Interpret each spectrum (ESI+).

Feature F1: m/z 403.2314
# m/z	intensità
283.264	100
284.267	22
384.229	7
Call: Best ion formula, uncertain: C20H35O8+. This scan alone may not settle the call. Estimated probability 0.62. Retention time: 32.6 min.

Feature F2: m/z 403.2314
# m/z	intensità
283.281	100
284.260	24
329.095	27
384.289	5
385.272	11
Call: Best ion formula, uncertain: C20H35O8+. This scan alone may not settle the call. Much of the strong signal is not assigned to this ion. Retention time: 32.6 min.

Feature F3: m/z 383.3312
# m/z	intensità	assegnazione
123.166	8
135.074	5
137.138	7
157.095	7
163.210	7
165.157	5
183.195	7
193.194	6
211.209	5
239.193	9
247.229	10
251.229	5
253.161	13
267.152	7
271.196	8
285.165	5
295.185	15
301.301	10
309.215	7
323.207	26
325.223	12
327.068	21
337.347	6
339.241	5
341.311	7
347.363	8
365.322	100	C27H41+ (loss of H2O)
366.361	6
Call: C27H43O+; most likely C27H42O as [M+H]+. No structure assigned. Estimated probability 0.71. Retention time: 32.6 min.
Structure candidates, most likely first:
7-dehydrodesmosterol, CC(C)=CCCC(C)C1CCC2C3=CC=C4CC(O)CCC4(C)C3CCC21C as [M+H]+: 0.35
CC(C)CCCC(C)C1CCC2C3=CC=C4CC(O)CCC4(C)C3=CCC21C as [M+H]+: 0.10
Colestolone, CC(C)CCCC(C)C1CC(=O)C2=C3CCC4CC(O)CCC4(C)C3CCC21C as [M+H-H2O]+: 0.07
cholesta-5,7-dien-3beta,25-diol, CC(CCCC(C)(C)O)C1CCC2C3=CC=C4CC(O)CCC4(C)C3CCC21C as [M+H-H2O]+: 0.05
not listed: 0.43

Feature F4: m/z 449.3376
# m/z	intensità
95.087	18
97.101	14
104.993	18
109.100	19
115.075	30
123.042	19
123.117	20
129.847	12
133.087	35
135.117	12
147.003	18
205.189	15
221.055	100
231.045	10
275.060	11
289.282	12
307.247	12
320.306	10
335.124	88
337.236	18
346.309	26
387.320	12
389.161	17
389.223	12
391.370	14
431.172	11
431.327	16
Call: Best ion formula, uncertain: C26H45N2O4+. Retention time: 32.7 min.

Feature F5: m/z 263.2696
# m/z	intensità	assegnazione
104.992	6
132.139	100	C7H18NO+ (loss of C7H17NO)
Call: Best ion formula, uncertain: C14H35N2O2+. Estimated probability 0.74. Retention time: 32.7 min.

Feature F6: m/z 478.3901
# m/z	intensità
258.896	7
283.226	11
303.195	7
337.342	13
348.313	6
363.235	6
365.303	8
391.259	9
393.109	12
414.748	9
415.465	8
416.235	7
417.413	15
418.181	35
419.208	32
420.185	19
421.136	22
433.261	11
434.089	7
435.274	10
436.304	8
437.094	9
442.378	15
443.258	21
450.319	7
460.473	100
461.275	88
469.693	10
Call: Best ion formula, uncertain: C29H52NO4+. This scan alone may not settle the call. Much of the strong signal is not assigned to this ion. Retention time: 32.8 min.

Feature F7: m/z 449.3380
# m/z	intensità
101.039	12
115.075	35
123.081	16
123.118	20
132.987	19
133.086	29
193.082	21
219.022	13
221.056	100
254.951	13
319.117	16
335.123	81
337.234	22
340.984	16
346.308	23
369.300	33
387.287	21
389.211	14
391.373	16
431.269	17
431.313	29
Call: Best ion formula, uncertain: C26H45N2O4+. Retention time: 32.8 min.

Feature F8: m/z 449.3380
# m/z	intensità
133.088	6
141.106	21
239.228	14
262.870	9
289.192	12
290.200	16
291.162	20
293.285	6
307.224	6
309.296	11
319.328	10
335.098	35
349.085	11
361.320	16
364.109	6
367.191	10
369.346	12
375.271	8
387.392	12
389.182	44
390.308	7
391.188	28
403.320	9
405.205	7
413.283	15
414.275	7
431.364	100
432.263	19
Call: Best ion formula, uncertain: C26H45N2O4+. This scan alone may not settle the call. Much of the strong signal is not assigned to this ion. Retention time: 32.8 min.

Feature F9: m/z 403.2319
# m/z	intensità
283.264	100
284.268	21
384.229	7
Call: Best ion formula, uncertain: C20H35O8+. This scan alone may not settle the call. Estimated probability 0.74. Retention time: 32.9 min.

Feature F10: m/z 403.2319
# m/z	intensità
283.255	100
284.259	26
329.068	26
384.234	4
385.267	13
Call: Best ion formula, uncertain: C20H35O8+. This scan alone may not settle the call. Much of the strong signal is not assigned to this ion. Retention time: 32.9 min.

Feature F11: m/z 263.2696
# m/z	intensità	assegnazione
104.992	7
132.139	100	C7H18NO+ (loss of C7H17NO)
Call: Best ion formula, uncertain: C14H35N2O2+. Estimated probability 0.74. Retention time: 32.9 min.

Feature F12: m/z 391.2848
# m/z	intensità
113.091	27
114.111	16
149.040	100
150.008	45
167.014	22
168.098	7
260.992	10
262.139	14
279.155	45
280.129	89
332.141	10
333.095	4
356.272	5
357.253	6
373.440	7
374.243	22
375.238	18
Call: Best ion formula, uncertain: C24H39O4+. Much of the strong signal is not assigned to this ion. Retention time: 33.0 min.

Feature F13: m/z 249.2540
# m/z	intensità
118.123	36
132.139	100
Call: Small ions: 132.139 C7H18NO+, 118.123 C6H16NO+. Retention time: 33.0 min.

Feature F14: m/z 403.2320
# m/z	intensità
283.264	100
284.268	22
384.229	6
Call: Best ion formula, uncertain: C20H35O8+. This scan alone may not settle the call. Estimated probability 0.60. Retention time: 33.1 min.

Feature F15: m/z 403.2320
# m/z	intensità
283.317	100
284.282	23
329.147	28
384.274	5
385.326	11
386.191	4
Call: Best ion formula, uncertain: C20H35O8+. This scan alone may not settle the call. Much of the strong signal is not assigned to this ion. Retention time: 33.1 min.

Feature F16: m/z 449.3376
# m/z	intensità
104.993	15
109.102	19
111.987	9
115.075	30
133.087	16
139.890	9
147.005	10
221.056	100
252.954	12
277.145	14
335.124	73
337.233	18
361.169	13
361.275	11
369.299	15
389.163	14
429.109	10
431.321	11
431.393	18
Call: Best ion formula, uncertain: C26H45N2O4+. Retention time: 33.1 min.

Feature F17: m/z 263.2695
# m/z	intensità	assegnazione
104.992	6
132.139	100	C7H18NO+ (loss of C7H17NO)
Call: Best ion formula, uncertain: C14H35N2O2+. Estimated probability 0.74. Retention time: 33.2 min.

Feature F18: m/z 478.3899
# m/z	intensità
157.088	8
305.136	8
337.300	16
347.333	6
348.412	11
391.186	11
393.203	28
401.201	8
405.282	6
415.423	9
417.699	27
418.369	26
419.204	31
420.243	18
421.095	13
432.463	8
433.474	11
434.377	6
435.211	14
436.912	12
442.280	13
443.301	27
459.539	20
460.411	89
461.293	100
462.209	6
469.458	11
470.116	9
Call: Best ion formula, uncertain: C29H52NO4+. This scan alone may not settle the call. Much of the strong signal is not assigned to this ion. Retention time: 33.2 min.

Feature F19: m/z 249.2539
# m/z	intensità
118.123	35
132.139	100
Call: Small ions: 132.139 C7H18NO+, 118.123 C6H16NO+. Retention time: 33.2 min.

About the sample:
Source: Homo sapiens
Instrument: LTQ Velos ETD
Run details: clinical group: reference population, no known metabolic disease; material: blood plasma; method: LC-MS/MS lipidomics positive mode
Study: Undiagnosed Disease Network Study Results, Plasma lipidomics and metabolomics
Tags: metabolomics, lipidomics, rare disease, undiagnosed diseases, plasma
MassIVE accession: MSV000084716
